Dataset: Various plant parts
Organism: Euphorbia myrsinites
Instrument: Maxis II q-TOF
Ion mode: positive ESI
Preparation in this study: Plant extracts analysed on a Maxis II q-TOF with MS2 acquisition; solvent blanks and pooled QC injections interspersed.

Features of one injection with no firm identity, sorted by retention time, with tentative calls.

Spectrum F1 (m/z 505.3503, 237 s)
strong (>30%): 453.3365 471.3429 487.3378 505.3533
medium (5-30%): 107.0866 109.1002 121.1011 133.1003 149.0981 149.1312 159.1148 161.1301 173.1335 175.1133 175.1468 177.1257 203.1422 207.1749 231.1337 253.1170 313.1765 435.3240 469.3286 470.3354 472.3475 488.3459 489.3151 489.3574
Ion formula C30H49O6+; adduct and structure open. This scan alone may not settle the call.

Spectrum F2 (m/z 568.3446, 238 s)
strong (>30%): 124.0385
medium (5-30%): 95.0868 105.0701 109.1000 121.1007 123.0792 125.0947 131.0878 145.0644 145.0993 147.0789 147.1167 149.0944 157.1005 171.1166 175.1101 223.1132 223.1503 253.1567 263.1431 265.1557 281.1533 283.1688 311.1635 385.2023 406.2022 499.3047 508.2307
Low-mass fragments fit 171.1166 C13H15+, 157.1005 C12H13+, 147.1167 C11H15+, 109.1000 C8H13+, 105.0701 C8H9+.

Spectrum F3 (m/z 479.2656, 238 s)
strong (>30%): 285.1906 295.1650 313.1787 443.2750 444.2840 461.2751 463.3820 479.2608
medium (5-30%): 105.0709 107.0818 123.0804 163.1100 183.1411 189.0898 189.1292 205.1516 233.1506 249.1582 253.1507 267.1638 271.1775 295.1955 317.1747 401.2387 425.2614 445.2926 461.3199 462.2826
Low-mass fragments fit 123.0804 C8H11O+.

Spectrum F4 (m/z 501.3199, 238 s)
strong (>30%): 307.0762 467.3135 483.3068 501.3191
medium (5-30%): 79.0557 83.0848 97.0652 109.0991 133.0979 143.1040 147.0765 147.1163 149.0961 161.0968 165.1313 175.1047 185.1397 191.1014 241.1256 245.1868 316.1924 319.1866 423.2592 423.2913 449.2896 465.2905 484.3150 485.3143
Tentative composition C30H45O6+.

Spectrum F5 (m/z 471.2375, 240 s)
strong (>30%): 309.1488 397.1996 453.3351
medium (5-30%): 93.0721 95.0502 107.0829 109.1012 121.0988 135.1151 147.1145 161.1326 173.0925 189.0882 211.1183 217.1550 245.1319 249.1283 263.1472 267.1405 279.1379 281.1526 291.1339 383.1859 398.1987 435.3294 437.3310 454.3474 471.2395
Tentative composition C25H36NaO7+. This scan alone may not settle the call.
Peaks:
- 109.1012 C8H13+
- 173.0925 C10H14NaO+
- 189.0882 C10H14NaO2+
- 217.1550 C13H22NaO+
- 245.1319 C19H17+
- 263.1472 C12H23O6+
- 281.1526 C19H21O2+
- 291.1339 C18H20NaO2+
- 397.1996 C24H29O5+

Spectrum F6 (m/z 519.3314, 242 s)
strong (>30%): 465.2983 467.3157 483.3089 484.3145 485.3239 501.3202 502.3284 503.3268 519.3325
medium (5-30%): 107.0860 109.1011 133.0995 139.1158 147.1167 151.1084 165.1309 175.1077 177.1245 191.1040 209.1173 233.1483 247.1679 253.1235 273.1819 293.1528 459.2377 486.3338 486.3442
Tentative composition C30H47O7+.

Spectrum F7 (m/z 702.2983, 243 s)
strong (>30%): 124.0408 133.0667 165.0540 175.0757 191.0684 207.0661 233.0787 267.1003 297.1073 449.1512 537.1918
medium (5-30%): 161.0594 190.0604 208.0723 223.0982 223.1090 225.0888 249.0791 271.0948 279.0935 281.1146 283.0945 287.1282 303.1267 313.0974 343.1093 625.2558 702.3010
Tentative formulas, best first: C39H45FN3O6S+ (score 0.84, explains 100%). If right, neutral C39H44FN3O6S, [M+H]+. Under C39H45FN3O6S+: main product ions: 249.0791 C10H17O5S+, 223.0982 C9H19O4S+, 175.0757 C8H12FO3+, 133.0667 C6H13OS+, 124.0408 C3H7FNO3+.

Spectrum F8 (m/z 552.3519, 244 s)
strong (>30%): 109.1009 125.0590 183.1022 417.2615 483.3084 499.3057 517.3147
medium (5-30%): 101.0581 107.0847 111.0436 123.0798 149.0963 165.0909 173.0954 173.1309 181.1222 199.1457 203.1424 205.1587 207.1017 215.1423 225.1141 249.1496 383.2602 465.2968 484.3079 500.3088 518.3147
Tentative composition C30H50NO8+.
Peaks:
- 107.0847 C8H11+
- 109.1009 C8H13+
- 111.0436 C6H7O2+
- 123.0798 C8H11O+
- 125.0590 C7H9O2+
- 149.0963 C10H13O+
- 165.0909 C10H13O2+
- 173.0954 C12H13O+
- 173.1309 C13H17+
- 181.1222 C11H17O2+
- 203.1424 C14H19O+
- 205.1587 C14H21O+
- 207.1017 C12H15O3+
- 215.1423 C15H19O+
- 225.1141 C15H15NO+•
- 249.1496 C18H19N+•
- 383.2602 C18H39O8+
- 417.2615 C25H37O5+
- 499.3057 C30H43O6+
- 517.3147 C30H45O7+
